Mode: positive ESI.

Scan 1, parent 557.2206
TALL [above 30% of base peak]:
281.0995 [C12H18NaO6+], 557.2201 [precursor]
MEDIUM [10-30%]:
101.0602 [C5H9O2+], 195.0629 [C8H12NaO4+], 213.0735 [C8H14NaO5+], 299.1101, 367.1364 [C16H24NaO8+], 385.1469 [C16H26NaO9+], 453.1732 [C20H30NaO10+]
SHORT [below 10%]:
87.0446 [C4H7O2+], 107.0859 [C8H11+], 123.0807, 131.0705 [C6H11O3+ (piece *C(C)OC(=O)CC(C)O)], 471.1841 [C20H32NaO11+ (C4H6O2 lost)]
Call: Likely CC(O)CC(=O)OC(C)CC(=O)OC(C)CC(=O)OC(C)CC(=O)OC(C)CC(=O)OC(C)CC(=O)O (C24H38O13, [M+Na]+). Class: Carboxylic acids and derivatives. Confidence 0.77. RT = 487 s.
Possible structures for C24H38O13 [M+Na]+ (probability): CC(O)CC(=O)OC(C)CC(=O)OC(C)CC(=O)OC(C)CC(=O)OC(C)CC(=O)OC(C)CC(=O)O 77% | something else 23%

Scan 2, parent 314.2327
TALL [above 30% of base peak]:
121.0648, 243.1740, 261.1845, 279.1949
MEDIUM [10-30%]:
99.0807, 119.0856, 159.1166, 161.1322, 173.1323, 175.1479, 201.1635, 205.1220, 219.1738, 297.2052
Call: C17H32NO4+; most likely C17H28O4 as [M+NH4]+. No structure assigned. RT = 493 s

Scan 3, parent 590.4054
TALL [above 30% of base peak]:
558.3793 [C33H52NO6+ (CH4O lost)], 590.4085 [precursor]
MEDIUM [10-30%]:
114.0553 [C5H8NO2+]
SHORT [below 10%]:
93.0704 [C7H9+], 95.0860 [C7H11+], 105.0703 [C8H9+], 107.0859 [C8H11+], 119.0858 [C9H11+], 121.1015, 131.0857 [C10H11+], 132.0656 [C5H10NO3+], 133.1013 [C10H13+], 145.1013 [C11H13+], 540.3691 [C33H50NO5+ (CH6O2 lost)]
Call: C34H56NO7+; most likely C34H55NO7 as [M+H]+. No structure assigned. Confidence 0.85. RT = 494 s

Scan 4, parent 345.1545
TALL [above 30% of base peak]:
87.0446 [C4H7O2+], 155.0703 [C8H11O3+]
MEDIUM [10-30%]:
135.0805 [C9H11O+]
SHORT [below 10%]:
95.0860 [C7H11+], 107.0859 [C8H11+], 109.1015 [C8H13+], 121.1014, 123.0806, 173.0807 [C8H13O4+], 234.1126, 292.1982, 310.2080, 327.1579, 327.1950
Call: Tentative composition C16H25O8+. Confidence 0.51. RT = 488 s

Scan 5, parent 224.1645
TALL [above 30% of base peak]:
206.1539 [C13H20NO+ (H2O lost)], 224.1644 [precursor]
MEDIUM [10-30%]:
164.1068 [C10H14NO+ (C3H8O lost)]
SHORT [below 10%]:
107.0859, 110.0603, 136.0756, 138.0912, 148.0753, 150.0911, 152.1069 [C9H14NO+ (C4H8O lost)], 163.0992, 178.1224 [C11H16NO+ (C2H6O lost)], 178.1580, 180.1383
Call: C13H22NO2+; most likely C13H21NO2 as [M+H]+. No structure assigned. Confidence 0.85. RT = 494 s

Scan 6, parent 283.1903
TALL [above 30% of base peak]:
95.0860 [C7H11+], 98.9846, 107.0859 [C8H11+], 109.1015 [C8H13+], 121.1014, 247.1693 [C16H23O2+ (2 H2O lost)], 265.1794
MEDIUM [10-30%]:
81.0705 [C6H9+], 111.0808 [C7H11O+], 123.0807, 123.1170 [C9H15+], 125.0963 [C8H13O+], 137.0962 [C9H13O+], 219.1743 [C15H23O+ (CH2O2 + H2O lost)]
Call: Ion formula C16H27O4+; adduct and structure open. Confidence 1.00. RT = 488 s

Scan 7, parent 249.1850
TALL [above 30% of base peak]:
95.0861 [C7H11+], 107.0859 [C8H11+], 119.0858 [C9H11+], 121.1014, 123.0805, 133.1013 [C10H13+], 161.1325 [C12H17+ (C4H8O2 lost)], 173.1326 [C13H17+ (C3H8O2 lost)], 189.1276 [C13H17O+ (C3H8O lost)], 203.1432 [C14H19O+ (C2H6O lost)], 231.1379, 231.1744 [C16H23O+ (H2O lost)], 249.1850 [precursor]
MEDIUM [10-30%]:
189.1638 [C14H21+ (C2H4O2 lost)]
Call: Ion formula C16H25O2+; adduct and structure open. Confidence 1.00. RT = 492 s

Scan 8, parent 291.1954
TALL [above 30% of base peak]:
273.1848, 291.1951 [precursor]
MEDIUM [10-30%]:
95.0860 [C7H11+], 107.0859 [C8H11+], 109.0652 [C7H9O+], 109.1015 [C8H13+], 119.0857 [C9H11+], 121.1014, 123.0806, 145.1014 [C11H13+], 159.1169 [C12H15+], 171.1168 [C13H15+], 245.1900 [C17H25O+ (CH2O2 lost)], 273.1490
Call: Ion formula C18H27O3+; adduct and structure open. Confidence 0.99. RT = 495 s

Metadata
Organism listed for the study: Bacillariophyta
MS platform: Q Exactive
Preparation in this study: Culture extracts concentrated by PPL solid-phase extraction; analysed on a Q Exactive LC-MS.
Extract: PPL solid-phase extraction
Project: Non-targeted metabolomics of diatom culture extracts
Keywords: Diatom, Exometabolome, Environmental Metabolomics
